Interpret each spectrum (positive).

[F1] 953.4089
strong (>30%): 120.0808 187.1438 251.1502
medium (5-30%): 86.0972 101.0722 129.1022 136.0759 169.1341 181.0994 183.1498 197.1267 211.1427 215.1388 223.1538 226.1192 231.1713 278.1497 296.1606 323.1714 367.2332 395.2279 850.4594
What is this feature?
Low-mass fragments fit 169.1341 C9H17N2O+, 136.0759 C8H10NO+, 129.1022 C6H13N2O+, 120.0808 C8H10N+, 86.0972 C5H12N+. Possible markers: 136.0759 (tyrosine immonium), 120.0808 (phenylalanine immonium). It comes off at 5.4 min.

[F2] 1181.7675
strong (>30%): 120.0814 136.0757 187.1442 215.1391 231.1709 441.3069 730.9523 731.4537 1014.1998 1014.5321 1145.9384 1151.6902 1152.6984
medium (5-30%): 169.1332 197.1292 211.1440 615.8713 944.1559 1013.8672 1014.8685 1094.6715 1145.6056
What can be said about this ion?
Low-mass fragments fit 136.0757 C8H10NO+, 120.0814 C8H10N+. Possible markers: 136.0757 (tyrosine immonium), 120.0814 (phenylalanine immonium). It comes off at 5.4 min.

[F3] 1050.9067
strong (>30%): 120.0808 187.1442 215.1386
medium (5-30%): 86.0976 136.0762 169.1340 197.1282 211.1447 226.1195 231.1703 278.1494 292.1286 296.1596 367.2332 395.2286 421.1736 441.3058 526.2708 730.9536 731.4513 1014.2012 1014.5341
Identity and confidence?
Low-mass fragments fit 169.1340 C9H17N2O+, 136.0762 C8H10NO+, 120.0808 C8H10N+. Possible markers: 136.0762 (tyrosine immonium), 120.0808 (phenylalanine immonium). It comes off at 5.4 min.

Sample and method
Source given for the study: food fermentation metagenome
Acquired on: maXis
Preparation in this study: Standard ethanol extraction of foods; C18 reversed-phase UHPLC on Bruker maXis Impact QTOF, positive polarity data-dependent MS/MS.
Sample: extract: ethanol; method: C18 RP-UHPLC, positive mode, maXis Impact
Data set: GFOP - Food - Plate6 chocolate tea egg
